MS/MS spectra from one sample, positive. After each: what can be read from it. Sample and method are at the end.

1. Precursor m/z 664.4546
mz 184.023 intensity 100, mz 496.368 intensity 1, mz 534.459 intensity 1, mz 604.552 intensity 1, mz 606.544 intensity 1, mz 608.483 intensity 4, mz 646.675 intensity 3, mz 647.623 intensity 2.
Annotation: Best ion formula, uncertain: C34H67NO9P+. This scan alone may not settle the call. Retention time: 9.4 min.

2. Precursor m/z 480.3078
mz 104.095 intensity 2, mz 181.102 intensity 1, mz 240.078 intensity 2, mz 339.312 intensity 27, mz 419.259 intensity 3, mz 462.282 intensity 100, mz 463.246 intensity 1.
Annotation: Best ion formula, uncertain: C23H47NO7P+. This scan alone may not settle the call. Much of the strong signal is not assigned to this ion. Retention time: 8.0 min.

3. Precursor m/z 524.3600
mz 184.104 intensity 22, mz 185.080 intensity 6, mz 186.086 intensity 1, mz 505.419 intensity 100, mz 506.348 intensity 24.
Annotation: Best ion formula, uncertain: C26H53NO7P+. The selected precursor is its M+2 isotope peak. Retention time: 7.8 min.

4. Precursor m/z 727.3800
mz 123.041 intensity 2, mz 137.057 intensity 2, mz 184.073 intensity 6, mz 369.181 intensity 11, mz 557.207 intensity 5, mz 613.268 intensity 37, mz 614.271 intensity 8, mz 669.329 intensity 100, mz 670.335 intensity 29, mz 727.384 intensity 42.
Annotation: Tentative formulas, best first: C34H60N2NaO11S+ 0.23. Retention time: 8.2 min.

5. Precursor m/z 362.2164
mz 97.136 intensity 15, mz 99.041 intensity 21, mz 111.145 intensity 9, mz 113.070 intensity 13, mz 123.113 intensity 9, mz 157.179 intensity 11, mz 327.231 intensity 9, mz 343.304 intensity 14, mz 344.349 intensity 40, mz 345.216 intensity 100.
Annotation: Composition C17H32NO7+; not identified further. This scan alone may not settle the call. Retention time: 8.9 min.

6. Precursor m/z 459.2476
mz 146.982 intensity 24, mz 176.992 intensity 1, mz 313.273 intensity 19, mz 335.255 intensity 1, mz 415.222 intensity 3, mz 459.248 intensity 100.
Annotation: Tentatively C=COP(=O)(O)OCC(O)COC(=O)CCCCCCCCCCCCCCC or a related isomer (C21H41O7P, [M+Na]+). Class: Glycerophospholipids. Retention time: 7.5 min.
Peak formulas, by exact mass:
  146.982 C2H5NaO4P+
  313.273 C19H37O3+
  415.222 C19H37NaO6P+
  459.248 precursor
Chance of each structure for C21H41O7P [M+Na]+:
  0.25 C=COP(=O)(O)OCC(O)COC(=O)CCCCCCCCCCCCCCC
  0.10 CCCCCCCCCCCCCCCC(=O)OCC(O)COP1(=O)OCCO1 (in silico)
  0.65 other

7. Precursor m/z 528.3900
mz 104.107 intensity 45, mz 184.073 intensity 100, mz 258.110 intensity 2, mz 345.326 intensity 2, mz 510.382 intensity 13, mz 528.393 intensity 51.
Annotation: Small ions: 104.107 C5H14NO+. Commonly read as 104.107 (choline), though other structures fit. Tentative formulas, best first: C28H55N3O4P+ 0.09. Retention time: 7.8 min.

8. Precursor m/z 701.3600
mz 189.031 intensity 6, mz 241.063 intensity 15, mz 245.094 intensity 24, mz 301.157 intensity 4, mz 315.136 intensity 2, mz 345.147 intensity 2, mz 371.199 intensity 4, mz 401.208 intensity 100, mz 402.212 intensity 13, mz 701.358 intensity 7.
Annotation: Best ion formula, uncertain: C35H59O10P2+. Retention time: 8.6 min.
Peak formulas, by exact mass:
  189.031 C7H10O4P+
  241.063 C11H14O4P+
  245.094 C11H18O4P+
  401.208 C20H34O6P+
  701.358 precursor

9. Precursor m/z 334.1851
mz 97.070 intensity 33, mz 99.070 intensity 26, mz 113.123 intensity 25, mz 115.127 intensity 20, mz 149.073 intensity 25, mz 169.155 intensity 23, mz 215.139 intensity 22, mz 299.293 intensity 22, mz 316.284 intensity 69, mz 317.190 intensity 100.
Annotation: Composition C15H28NO7+; not identified further. This scan alone may not settle the call. Much of the strong signal is not assigned to this ion. Retention time: 8.1 min.

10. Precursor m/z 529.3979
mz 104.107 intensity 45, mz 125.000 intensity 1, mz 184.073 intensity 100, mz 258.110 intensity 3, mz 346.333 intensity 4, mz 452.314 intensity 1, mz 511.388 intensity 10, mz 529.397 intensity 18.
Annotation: Mass differences fit H2O to 511.388. Tentative formulas, best first: C32H53N2O4+ 0.73; C25H58N2O7P+ 0.24. Assuming C32H53N2O4+: peaks explained: 511.388 C32H51N2O3+, 104.107 C5H14NO+. Retention time: 8.0 min.

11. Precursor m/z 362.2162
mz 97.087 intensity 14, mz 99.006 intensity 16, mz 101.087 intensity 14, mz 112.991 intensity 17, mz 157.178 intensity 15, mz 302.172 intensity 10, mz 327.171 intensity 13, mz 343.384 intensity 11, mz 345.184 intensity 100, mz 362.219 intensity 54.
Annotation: Composition C17H32NO7+; not identified further. This scan alone may not settle the call. Retention time: 7.4 min.

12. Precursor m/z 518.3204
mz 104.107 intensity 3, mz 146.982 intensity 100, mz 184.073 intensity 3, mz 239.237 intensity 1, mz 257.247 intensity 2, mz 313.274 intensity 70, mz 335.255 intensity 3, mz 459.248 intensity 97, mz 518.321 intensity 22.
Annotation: A weak lead: LPC 16:0, C24H50NO7P, [M+Na]+. Retention time: 7.3 min.
Peak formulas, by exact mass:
  146.982 C2H5NaO4P+
  313.274 C19H37O3+
  459.248 C21H41NaO7P+
  518.321 precursor

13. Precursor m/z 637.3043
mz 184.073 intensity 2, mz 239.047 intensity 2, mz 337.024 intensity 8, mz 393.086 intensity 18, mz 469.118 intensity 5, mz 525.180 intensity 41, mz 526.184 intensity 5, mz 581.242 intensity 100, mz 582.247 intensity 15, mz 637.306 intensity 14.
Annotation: Best ion formula, uncertain: C33H51O8P2+. Retention time: 7.9 min.
Peak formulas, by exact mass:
  337.024 C11H15O8P2+
  393.086 C15H23O8P2+
  469.118 C21H27O8P2+
  525.180 C25H35O8P2+
  581.242 C29H43O8P2+
  637.306 precursor
Chance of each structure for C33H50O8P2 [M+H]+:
  0.47 CC(C)(C)c1ccc(OP2(=O)OCC3(CO2)COP(=O)(Oc2ccc(C(C)(C)C)cc2C(C)(C)C)OC3)c(C(C)(C)C)c1
  0.53 other

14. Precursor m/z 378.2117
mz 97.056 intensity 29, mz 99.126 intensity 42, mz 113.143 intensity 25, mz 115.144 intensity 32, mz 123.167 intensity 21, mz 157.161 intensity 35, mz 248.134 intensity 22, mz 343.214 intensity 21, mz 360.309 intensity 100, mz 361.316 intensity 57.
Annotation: Unknown. Retention time: 7.4 min.

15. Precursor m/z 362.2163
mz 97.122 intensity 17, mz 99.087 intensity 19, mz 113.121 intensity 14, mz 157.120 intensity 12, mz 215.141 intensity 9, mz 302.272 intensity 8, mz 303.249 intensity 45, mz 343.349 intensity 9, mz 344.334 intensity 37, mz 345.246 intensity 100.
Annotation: Composition C17H32NO7+; not identified further. This scan alone may not settle the call. Much of the strong signal is not assigned to this ion. Retention time: 8.2 min.

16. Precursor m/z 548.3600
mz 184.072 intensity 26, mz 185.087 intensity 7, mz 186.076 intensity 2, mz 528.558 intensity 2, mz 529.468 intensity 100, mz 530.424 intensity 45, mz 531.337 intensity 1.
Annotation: Best ion formula, uncertain: C28H53NO7P+. The selected precursor is its M+2 isotope peak. Retention time: 7.3 min.

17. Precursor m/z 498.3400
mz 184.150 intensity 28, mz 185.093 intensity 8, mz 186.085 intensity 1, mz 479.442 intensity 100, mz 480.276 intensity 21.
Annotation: Best ion formula, uncertain: C27H48NO7+. This scan alone may not settle the call. Much of the strong signal is not assigned to this ion. Retention time: 7.5 min.

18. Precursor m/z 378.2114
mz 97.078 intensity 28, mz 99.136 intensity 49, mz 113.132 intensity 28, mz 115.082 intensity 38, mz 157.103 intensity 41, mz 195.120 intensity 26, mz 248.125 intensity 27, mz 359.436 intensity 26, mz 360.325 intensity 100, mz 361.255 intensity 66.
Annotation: Small ions: 113.132 C8H17+. Retention time: 7.7 min.

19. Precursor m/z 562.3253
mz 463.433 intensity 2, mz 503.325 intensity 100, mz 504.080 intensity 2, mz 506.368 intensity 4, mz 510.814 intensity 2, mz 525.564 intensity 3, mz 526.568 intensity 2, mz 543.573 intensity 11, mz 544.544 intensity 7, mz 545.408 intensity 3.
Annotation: A weak lead: LPC 18:0, C26H54NO7P, [M+K]+. This scan alone may not settle the call. Retention time: 9.2 min.
Peak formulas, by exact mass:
  503.325 C25H53KO5P+

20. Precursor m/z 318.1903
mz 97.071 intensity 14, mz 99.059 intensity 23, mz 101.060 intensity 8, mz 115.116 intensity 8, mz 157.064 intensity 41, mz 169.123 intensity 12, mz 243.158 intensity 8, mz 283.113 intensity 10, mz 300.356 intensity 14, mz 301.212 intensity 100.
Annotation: Best ion formula, uncertain: C15H28NO6+. This scan alone may not settle the call. Much of the strong signal is not assigned to this ion. Retention time: 8.4 min.

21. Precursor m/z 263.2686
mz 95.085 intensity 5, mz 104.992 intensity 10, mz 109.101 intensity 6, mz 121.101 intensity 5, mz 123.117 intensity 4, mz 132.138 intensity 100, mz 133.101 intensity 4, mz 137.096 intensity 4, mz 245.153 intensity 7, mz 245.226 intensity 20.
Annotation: Best ion formula, uncertain: C14H35N2O2+. Retention time: 9.8 min.
Peak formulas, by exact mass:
  95.085 C7H11+
  109.101 C8H13+
  121.101 C9H13+
  132.138 C7H18NO+

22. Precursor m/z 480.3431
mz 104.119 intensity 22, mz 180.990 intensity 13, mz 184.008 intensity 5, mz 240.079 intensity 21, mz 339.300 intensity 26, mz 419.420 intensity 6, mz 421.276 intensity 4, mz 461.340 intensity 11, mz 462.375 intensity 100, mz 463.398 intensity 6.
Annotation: Composition C24H51NO6P+; not identified further. This scan alone may not settle the call. Retention time: 8.2 min.

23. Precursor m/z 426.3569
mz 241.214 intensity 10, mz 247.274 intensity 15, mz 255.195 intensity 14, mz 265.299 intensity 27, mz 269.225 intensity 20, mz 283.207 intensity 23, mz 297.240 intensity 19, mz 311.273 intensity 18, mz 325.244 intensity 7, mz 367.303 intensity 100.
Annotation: Best ion formula, uncertain: C25H48NO4+. This scan alone may not settle the call. Retention time: 7.5 min.

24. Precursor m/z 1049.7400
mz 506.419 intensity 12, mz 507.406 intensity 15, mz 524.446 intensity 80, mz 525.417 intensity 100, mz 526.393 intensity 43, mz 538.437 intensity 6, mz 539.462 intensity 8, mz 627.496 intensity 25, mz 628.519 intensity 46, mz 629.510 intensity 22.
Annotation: Composition C52H109N2O14P2+; not identified further. The selected precursor is its M+2 isotope peak. Retention time: 9.2 min.

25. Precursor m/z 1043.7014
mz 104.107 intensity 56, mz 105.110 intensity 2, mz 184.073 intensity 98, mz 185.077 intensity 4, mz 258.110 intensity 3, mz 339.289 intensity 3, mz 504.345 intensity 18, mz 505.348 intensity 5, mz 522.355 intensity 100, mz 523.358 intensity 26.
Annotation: Composition C52H105N2O14P2+; not identified further. Class: Glycerophospholipids. Retention time: 7.8 min.
Peak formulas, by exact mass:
  104.107 C5H14NO+
  184.073 C5H15NO4P+

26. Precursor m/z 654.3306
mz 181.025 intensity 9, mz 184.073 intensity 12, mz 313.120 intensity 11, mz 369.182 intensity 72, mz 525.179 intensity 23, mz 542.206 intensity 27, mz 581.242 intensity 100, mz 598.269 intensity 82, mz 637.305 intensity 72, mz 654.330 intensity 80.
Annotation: Best ion formula, uncertain: C33H54NO8P2+. This scan alone may not settle the call. Retention time: 7.9 min.
Peak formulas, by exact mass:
  181.025 C5H10O5P+
  184.073 C5H15NO4P+
  313.120 C15H22O5P+
  369.182 C19H30O5P+
  525.179 C25H35O8P2+
  542.206 C25H38NO8P2+
  581.242 C29H43O8P2+
  598.269 C29H46NO8P2+
  637.305 C33H51O8P2+
  654.330 precursor

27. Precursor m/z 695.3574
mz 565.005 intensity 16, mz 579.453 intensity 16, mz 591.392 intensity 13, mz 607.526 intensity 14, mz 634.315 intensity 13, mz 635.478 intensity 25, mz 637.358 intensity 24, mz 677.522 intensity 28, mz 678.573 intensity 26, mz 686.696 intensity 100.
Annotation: Best ion formula, uncertain: C35H57N2O8P2+. This ion alone may not settle the call. Retention time: 8.0 min.

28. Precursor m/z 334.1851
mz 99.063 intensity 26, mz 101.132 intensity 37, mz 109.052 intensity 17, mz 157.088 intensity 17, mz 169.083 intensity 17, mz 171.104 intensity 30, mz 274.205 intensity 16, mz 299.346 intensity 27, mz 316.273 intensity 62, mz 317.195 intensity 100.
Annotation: Small ions: 101.132 C7H17+. Retention time: 9.5 min.

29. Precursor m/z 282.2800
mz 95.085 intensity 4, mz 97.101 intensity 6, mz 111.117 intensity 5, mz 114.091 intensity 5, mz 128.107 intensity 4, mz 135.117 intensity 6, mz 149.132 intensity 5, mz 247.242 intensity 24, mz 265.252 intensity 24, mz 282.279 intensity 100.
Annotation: A weak lead: FA 18:1 amide, C18H35NO, [M+H]+. Retention time: 9.7 min.
Peak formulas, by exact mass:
  95.085 C7H11+
  97.101 C7H13+
  111.117 C8H15+
  114.091 C6H12NO+
  128.107 C7H14NO+
  135.117 C10H15+
  149.132 C11H17+
  247.242 C18H31+
  265.252 C18H33O+
  282.279 precursor

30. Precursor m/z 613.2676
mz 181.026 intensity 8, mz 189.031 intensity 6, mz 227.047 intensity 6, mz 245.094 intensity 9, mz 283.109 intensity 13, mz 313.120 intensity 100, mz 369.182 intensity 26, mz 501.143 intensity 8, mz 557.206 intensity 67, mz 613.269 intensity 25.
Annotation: Mass differences fit C4H8 to 557.206. Tentative formulas, best first: C30H47O9P2+ 0.26. Retention time: 8.9 min.

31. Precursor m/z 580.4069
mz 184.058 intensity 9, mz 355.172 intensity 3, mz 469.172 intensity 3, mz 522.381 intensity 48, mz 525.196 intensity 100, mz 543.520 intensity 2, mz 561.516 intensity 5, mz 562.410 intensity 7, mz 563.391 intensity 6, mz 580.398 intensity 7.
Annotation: Best ion formula, uncertain: C28H59N3O7P+. This scan alone may not settle the call. Much of the strong signal is not assigned to this ion. Retention time: 7.9 min.

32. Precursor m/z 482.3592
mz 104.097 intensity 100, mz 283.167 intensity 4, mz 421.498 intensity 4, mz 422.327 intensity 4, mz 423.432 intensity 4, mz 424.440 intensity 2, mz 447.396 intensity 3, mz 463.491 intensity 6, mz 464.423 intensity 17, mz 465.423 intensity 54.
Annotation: Composition C24H53NO6P+; not identified further. This scan alone may not settle the call. Much of the strong signal is not assigned to this ion. Retention time: 8.4 min.

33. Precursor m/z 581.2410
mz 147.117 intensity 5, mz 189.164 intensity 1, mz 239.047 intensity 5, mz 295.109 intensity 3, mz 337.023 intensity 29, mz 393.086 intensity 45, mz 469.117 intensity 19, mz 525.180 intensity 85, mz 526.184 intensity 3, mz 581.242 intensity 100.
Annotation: Mass differences fit C4H8 to 525.180. Small ions: 147.117 C11H15+. Tentative formulas, best first: C29H43O8P2+ 0.18; C23H42NaO15+ 0.12. Retention time: 8.0 min.

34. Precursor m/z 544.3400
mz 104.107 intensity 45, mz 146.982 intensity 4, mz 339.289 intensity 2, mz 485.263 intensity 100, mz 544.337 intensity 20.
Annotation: Best ion formula, uncertain: C28H51NO7P+. Retention time: 7.8 min.

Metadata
Organism: Homo sapiens
Acquired on: LTQ Velos ETD
Clinical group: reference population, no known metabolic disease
Method: LC-MS/MS lipidomics positive mode
Material: blood plasma
Study: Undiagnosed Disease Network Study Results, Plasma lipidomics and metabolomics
